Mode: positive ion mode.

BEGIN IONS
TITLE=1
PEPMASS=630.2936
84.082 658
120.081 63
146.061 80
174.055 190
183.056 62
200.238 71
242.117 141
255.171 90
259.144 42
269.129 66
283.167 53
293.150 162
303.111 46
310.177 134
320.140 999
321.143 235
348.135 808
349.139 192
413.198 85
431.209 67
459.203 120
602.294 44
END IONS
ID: Fragments with one fitting formula: 120.081 C8H10N+, 84.082 C5H10N+. Possible markers: 84.082 (lysine or pipecolate immonium). Formula: undetermined. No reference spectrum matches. tR 418 s.

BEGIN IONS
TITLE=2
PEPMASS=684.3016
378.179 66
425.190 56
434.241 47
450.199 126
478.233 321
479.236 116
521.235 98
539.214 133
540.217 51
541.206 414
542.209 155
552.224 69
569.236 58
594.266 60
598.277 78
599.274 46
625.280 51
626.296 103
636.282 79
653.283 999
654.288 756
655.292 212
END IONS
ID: Ion formula probably C35H43N5NaO8+. Another ion of the same compound would help confirm this. tR 419 s.

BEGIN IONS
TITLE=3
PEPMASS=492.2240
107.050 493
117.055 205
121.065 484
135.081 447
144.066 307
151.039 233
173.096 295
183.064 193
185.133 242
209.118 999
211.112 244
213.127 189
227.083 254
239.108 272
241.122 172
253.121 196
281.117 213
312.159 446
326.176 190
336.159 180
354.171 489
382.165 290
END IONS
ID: Ranked ion formulas (unconfirmed): C26H35KN3O4+ 0.56. The first would be C26H35N3O4 as [M+K]+. Assuming C26H35KN3O4+: fragments: 354.171 C21H24NO4+, 209.118 C12H17O3+, 121.065 C8H9O+, 107.050 C7H7O+. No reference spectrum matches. tR 419 s.

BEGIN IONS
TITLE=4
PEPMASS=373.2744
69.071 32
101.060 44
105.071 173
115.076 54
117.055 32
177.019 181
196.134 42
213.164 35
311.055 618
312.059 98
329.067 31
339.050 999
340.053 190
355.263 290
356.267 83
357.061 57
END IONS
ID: Main product ions: 355.263 C24H35O2+, 115.076 C6H11O2+, 105.071 C8H9+. Ion formula probably C24H37O3+. Some main peaks are unassigned, so the spectrum may be mixed. tR 420 s.

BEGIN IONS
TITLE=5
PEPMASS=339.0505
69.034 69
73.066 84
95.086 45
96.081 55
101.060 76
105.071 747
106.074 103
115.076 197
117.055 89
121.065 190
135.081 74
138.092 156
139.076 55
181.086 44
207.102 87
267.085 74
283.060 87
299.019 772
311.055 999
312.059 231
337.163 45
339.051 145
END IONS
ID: Fragments with one fitting formula: 117.055 C5H9O3+, 105.071 C8H9+, 101.060 C5H9O2+, 73.066 C4H9O+, 69.034 C4H5O+. Ranked ion formulas (unconfirmed): C10H17N2O7P2+ 0.09. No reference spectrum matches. tR 420 s.

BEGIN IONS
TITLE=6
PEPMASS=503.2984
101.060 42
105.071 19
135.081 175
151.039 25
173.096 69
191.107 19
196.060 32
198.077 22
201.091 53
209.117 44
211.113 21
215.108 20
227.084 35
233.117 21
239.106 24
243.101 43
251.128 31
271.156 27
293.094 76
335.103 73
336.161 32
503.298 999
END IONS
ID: C27H44NaO7+; most likely C27H44O7 as [M+Na]+. No structure assigned. Likely class: Steroids and steroid derivatives. Another ion of the same compound would help confirm this. tR 420 s.

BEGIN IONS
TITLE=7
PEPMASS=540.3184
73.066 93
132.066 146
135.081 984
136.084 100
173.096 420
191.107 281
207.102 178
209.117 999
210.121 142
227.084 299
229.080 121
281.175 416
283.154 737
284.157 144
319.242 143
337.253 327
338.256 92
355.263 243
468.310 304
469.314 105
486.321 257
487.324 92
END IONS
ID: Fragments with one fitting formula: 132.066 C5H10NO3+, 73.066 C4H9O+. Formula: undetermined. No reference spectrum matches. tR 420 s.

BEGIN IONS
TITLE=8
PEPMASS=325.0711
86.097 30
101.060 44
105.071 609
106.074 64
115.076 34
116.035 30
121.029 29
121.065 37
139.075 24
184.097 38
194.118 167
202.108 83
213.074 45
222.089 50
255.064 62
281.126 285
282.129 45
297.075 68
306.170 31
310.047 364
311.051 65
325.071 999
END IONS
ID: Fragments with one fitting formula: 121.065 C8H9O+, 105.071 C8H9+, 101.060 C5H9O2+. Formula: undetermined. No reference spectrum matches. tR 420 s.

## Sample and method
Source: Fusarium fujikuroi
Mass spectrometer: Q Exactive
This injection: treatment: unconditioned medium control; material: culture extract; medium: low-nitrogen ICI medium (6 mM NH4NO3)
Title: Fusarium
MassIVE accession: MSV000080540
